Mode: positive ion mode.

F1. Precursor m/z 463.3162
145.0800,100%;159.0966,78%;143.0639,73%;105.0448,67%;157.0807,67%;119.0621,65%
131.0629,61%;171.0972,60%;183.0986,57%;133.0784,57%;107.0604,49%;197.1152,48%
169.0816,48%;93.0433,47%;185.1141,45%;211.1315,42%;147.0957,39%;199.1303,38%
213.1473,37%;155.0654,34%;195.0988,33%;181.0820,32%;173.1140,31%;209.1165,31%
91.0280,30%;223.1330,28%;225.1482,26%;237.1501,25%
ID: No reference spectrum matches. No formula scored well. Low-mass fragments fit 107.0604 C6H7N2+, 105.0448 C6H5N2+. It comes off at 4.8 min.

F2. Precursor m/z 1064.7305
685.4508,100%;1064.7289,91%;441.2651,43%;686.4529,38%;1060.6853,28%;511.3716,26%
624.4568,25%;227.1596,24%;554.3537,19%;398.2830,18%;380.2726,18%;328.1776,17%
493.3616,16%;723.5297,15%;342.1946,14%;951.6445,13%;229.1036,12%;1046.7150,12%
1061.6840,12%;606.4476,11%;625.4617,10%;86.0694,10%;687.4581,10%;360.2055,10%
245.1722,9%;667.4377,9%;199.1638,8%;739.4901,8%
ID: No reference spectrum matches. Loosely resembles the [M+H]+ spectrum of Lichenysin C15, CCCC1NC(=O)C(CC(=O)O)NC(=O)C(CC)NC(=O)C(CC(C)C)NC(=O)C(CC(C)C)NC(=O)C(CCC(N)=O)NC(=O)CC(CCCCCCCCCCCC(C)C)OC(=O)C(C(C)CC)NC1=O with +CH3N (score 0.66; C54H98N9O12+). No formula scored well. It comes off at 6.6 min.

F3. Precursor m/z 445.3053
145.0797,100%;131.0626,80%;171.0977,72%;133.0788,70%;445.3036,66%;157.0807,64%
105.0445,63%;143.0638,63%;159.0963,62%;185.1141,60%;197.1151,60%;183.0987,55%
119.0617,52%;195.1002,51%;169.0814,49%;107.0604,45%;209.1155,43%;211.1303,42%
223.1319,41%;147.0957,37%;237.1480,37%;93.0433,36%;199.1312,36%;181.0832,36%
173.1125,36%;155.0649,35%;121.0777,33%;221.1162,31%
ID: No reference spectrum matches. No formula scored well. Low-mass fragments fit 107.0604 C6H7N2+, 105.0445 C6H5N2+. It comes off at 4.7 min.

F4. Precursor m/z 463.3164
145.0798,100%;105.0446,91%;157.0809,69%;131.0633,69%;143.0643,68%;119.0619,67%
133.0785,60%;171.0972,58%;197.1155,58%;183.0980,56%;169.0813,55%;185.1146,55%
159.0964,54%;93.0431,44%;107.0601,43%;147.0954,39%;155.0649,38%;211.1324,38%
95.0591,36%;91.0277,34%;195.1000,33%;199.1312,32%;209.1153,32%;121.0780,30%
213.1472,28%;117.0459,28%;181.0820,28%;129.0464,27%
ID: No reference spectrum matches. No formula scored well. Low-mass fragments fit 107.0601 C6H7N2+, 105.0446 C6H5N2+. It comes off at 4.9 min.

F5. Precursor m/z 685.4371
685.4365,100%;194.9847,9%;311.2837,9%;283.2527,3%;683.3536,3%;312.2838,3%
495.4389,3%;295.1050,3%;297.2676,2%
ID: Best ion formula, uncertain: C42H63NaO4P+. Another ion of the same compound would help confirm this. It comes off at 6.7 min.

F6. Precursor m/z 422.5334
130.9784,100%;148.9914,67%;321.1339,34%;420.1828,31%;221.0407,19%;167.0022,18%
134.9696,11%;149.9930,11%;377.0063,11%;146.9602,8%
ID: Reads as inorganic or metal-containing ion. It comes off at 5.2 min.

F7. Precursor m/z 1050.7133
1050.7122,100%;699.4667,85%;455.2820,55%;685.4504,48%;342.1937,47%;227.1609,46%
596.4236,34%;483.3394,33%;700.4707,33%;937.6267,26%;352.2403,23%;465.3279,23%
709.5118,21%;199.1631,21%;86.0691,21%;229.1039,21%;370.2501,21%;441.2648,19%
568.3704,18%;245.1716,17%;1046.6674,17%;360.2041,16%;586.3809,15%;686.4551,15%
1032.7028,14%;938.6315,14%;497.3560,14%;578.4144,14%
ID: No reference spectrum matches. No formula scored well. Precursor loses H2O to 1032.7028. It comes off at 6.4 min.

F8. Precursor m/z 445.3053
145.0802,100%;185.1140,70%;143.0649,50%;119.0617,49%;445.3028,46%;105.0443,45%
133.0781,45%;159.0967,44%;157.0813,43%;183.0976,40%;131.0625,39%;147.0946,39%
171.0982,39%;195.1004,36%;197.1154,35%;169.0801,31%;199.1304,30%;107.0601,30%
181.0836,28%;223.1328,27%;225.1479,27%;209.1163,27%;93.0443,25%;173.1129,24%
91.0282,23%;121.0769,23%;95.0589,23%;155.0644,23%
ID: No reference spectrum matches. No formula scored well. Low-mass fragments fit 107.0601 C6H7N2+, 105.0443 C6H5N2+, 93.0443 C5H5N2+. It comes off at 4.8 min.

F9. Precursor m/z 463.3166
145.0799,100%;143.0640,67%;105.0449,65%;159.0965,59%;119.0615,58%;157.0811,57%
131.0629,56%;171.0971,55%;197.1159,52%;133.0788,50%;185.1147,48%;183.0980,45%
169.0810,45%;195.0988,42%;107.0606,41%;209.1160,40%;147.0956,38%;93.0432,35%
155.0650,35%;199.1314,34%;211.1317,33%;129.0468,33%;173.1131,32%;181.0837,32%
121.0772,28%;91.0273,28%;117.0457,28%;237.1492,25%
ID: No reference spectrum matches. No formula scored well. Low-mass fragments fit 107.0606 C6H7N2+, 105.0449 C6H5N2+. It comes off at 4.9 min.

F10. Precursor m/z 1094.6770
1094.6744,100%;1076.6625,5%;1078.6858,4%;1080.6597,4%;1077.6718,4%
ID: Best ion formula, uncertain: C58H92N7O13+. This scan alone may not settle the call. It comes off at 6.5 min.
Peak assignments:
1094.6744 C58H92N7O13+ precursor
1080.6597 C57H90N7O13+
1077.6718 C58H91N7O12+•
1076.6625 C58H90N7O12+
Structure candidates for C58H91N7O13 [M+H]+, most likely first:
0.11 CNCC(CC(c1c[nH]cn1)C1NC(=O)C2(CCCC2)C1CC1C(O)C(OC2OCC(O)C(O)C2O)C(C)(CO)C2CCC3(C)C(CC=C4C5CC(C)(CO)CCC5(C(=O)O)C(CO)C(Cc5cnc[nH]5)C43C)C12C)C(N)O
0.89 none of these

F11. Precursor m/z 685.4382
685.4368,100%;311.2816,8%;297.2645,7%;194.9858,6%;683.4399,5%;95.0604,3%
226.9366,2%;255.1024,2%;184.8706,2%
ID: Best ion formula, uncertain: C42H63NaO4P+. This scan alone may not settle the call. It comes off at 6.7 min.

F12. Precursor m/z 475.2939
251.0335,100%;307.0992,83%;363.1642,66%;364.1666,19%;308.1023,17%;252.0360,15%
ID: Best ion formula, uncertain: C26H35N8O+. Another ion of the same compound would help confirm this. It comes off at 5.7 min.

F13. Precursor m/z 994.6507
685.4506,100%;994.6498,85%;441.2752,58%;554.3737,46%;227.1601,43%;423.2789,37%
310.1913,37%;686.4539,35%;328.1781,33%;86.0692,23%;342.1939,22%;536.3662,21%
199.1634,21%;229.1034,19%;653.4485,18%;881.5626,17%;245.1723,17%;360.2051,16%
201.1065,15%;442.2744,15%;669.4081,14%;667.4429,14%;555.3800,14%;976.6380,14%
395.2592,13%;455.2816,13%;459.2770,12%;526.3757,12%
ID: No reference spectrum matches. No formula scored well. Precursor loses H2O to 976.6380. It comes off at 5.9 min.

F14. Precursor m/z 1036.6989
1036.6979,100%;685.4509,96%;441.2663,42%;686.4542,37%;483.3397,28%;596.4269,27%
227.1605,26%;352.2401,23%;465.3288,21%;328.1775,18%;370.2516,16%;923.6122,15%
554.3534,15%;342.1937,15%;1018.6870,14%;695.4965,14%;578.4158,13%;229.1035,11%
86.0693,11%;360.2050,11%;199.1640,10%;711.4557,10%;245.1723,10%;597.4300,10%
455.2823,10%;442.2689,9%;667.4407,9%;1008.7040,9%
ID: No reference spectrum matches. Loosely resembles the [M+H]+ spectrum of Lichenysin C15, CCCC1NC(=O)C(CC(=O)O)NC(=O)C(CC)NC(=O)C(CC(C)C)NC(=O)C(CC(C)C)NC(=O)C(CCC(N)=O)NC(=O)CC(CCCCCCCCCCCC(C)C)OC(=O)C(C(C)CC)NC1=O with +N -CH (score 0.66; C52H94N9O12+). No formula scored well. Precursor loses H2O to 1018.6870. It comes off at 6.2 min.

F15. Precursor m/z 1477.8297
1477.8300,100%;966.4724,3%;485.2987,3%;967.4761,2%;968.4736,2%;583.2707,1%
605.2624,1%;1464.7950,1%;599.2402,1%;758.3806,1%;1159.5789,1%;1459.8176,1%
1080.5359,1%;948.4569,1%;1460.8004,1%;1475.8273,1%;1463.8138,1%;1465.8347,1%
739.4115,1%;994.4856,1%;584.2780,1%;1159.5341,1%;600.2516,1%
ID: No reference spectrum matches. No formula scored well. Precursor loses NH3 to 1460.8004, H2O to 1459.8176. It comes off at 4.8 min.

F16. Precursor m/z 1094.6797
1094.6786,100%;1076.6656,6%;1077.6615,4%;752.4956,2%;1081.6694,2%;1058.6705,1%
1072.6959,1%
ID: Best ion formula, uncertain: C58H92N7O13+. This scan alone may not settle the call. It comes off at 6.5 min.
Peak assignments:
1094.6786 C58H92N7O13+ precursor
1081.6694 C57H91N7O13+•
1076.6656 C58H90N7O12+
Structure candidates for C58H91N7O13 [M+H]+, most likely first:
0.11 CNCC(CC(c1c[nH]cn1)C1NC(=O)C2(CCCC2)C1CC1C(O)C(OC2OCC(O)C(O)C2O)C(C)(CO)C2CCC3(C)C(CC=C4C5CC(C)(CO)CCC5(C(=O)O)C(CO)C(Cc5cnc[nH]5)C43C)C12C)C(N)O
0.89 none of these

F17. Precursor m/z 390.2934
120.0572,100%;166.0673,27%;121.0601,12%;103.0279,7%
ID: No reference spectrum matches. Ranked ion formulas (unconfirmed): C25H41ClN+, score 0.10. It comes off at 5.9 min.

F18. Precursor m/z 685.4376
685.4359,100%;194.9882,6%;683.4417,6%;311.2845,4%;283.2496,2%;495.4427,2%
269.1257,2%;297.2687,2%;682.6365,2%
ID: Best ion formula, uncertain: C42H63NaO4P+. This scan alone may not settle the call. It comes off at 6.7 min.

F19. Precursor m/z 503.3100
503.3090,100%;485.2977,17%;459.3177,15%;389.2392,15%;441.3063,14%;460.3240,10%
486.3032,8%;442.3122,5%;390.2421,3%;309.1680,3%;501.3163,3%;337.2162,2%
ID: Best ion formula, uncertain: C26H44N2NaO6+. It comes off at 5.7 min.

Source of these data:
Source given for the study: Skin microbe isolates
MS platform: impact HD
Study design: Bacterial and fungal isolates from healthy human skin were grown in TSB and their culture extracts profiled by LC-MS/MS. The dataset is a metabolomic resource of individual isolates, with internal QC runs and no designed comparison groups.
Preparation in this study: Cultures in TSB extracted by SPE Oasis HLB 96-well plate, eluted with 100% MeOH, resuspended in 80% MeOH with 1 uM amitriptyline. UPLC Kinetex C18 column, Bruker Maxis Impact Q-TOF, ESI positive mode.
Extract: SPE HLB, 100% MeOH elution
Material: culture extract of skin isolate
Setting: human skin isolate
Medium: TSB
Study: Human Skin Microbiome Isolates
